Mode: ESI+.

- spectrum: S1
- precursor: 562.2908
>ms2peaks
104.054: 23 C4H10NS+,
105.057: 6,
129.103: 9 C6H13N2O+,
130.052: 7,
130.084: 12,
138.054: 11 C5H6N4O+•,
155.089: 7 C9H15S+,
158.093: 8,
164.905: 6,
175.100: 8,
185.057: 10,
185.088: 11,
186.091: 8 C12H12NO+,
203.104: 13 C8H15N2O4+,
211.143: 7 C11H19N2O2+,
226.126: 6 C12H20NOS+,
227.144: 5 C16H19O+,
229.117: 9,
229.153: 100,
230.115: 9,
230.156: 17,
241.115: 7 C6H17N4O6+,
244.098: 7 C14H14NO3+,
249.092: 7 C17H13O2+,
269.165: 6,
362.180: 6,
383.276: 7 C17H39N2O7+,
393.172: 5 C21H29O5S+
END
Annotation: Ion C24H44N5O8S+, likely [M+H]+ of C24H43N5O8S; structure open. This scan alone may not settle the call. Eluted at 4.4 min.

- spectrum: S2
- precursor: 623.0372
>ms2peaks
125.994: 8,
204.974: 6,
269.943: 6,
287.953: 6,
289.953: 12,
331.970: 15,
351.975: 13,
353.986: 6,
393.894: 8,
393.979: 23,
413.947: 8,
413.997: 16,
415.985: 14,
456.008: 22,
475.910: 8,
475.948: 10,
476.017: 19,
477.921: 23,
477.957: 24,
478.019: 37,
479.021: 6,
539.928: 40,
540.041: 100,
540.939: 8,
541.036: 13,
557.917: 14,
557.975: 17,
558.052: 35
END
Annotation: Reads as inorganic or metal-containing ion. Eluted at 7.2 min.

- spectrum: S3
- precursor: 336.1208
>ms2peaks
125.112: 3,
145.017: 2,
236.873: 2,
308.088: 14 C16H15NNaO4+,
313.347: 3,
336.121: 100 C18H19NNaO4+ precursor
END
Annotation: Best ion formula, uncertain: C18H19NNaO4+. Eluted at 7.7 min.
Possible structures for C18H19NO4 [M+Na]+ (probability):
0.13 diethyl 2-[(naphthalen-1-ylamino)methylidene]propanedioate, CCOC(=O)C(=CNc1cccc2ccccc12)C(=O)OCC
0.87 not listed

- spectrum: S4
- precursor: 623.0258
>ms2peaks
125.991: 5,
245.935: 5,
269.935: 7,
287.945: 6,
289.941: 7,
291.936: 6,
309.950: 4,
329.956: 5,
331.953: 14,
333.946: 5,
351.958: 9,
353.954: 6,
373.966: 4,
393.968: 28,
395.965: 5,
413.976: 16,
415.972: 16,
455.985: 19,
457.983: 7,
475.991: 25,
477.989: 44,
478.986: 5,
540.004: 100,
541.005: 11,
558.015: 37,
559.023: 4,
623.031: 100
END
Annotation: Reads as inorganic or metal-containing ion. Eluted at 9.3 min.

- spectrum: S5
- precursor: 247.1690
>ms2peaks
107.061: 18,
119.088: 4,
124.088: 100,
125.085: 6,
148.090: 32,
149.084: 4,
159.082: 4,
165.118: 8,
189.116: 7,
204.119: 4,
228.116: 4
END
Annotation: Best ion formula, uncertain: C16H23O2+. This spectrum alone may not be enough to confirm it. Eluted at 9.5 min.

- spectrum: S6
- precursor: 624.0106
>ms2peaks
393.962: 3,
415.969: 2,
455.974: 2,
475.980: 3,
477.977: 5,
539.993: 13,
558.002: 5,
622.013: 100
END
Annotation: Reads as inorganic or metal-containing ion. Eluted at 9.6 min.

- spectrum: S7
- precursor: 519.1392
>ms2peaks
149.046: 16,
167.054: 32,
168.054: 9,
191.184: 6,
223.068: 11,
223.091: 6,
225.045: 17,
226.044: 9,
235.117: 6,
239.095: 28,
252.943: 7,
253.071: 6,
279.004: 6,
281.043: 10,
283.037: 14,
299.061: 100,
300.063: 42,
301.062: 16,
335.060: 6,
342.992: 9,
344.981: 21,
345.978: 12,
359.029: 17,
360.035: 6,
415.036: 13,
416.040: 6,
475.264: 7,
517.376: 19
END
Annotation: Reads as siloxane background ion. Eluted at 9.7 min.

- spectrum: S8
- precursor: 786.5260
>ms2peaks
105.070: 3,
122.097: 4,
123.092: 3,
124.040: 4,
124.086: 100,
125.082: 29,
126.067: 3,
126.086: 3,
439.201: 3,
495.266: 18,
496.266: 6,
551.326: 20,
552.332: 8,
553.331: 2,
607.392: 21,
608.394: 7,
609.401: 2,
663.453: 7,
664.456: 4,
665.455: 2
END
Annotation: Small ions: 125.082 C5H9N4+, 124.086 C6H10N3+. Eluted at 9.9 min.

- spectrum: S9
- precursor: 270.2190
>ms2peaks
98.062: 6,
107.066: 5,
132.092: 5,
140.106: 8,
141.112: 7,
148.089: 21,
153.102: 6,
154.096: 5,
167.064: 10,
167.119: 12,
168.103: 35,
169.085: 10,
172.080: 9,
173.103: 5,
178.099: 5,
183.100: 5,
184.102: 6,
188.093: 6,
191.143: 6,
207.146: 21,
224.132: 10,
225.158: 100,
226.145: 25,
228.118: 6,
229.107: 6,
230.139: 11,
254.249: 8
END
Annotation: Best ion formula, uncertain: C14H28N3O2+. This scan alone may not settle the call. Eluted at 10.5 min.

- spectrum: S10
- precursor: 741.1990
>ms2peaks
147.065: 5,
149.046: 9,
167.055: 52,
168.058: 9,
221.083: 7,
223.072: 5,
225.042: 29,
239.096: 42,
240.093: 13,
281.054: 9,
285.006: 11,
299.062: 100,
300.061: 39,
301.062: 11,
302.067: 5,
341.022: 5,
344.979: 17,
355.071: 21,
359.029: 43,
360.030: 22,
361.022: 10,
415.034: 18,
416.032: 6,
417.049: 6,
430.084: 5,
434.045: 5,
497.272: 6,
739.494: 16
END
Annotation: Reads as siloxane background ion. Eluted at 11.1 min.

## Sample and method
Mass spectrometer: maXis
Run details: method: C18 reversed phase, maXis Q-TOF, ESI positive; run type: blank
Data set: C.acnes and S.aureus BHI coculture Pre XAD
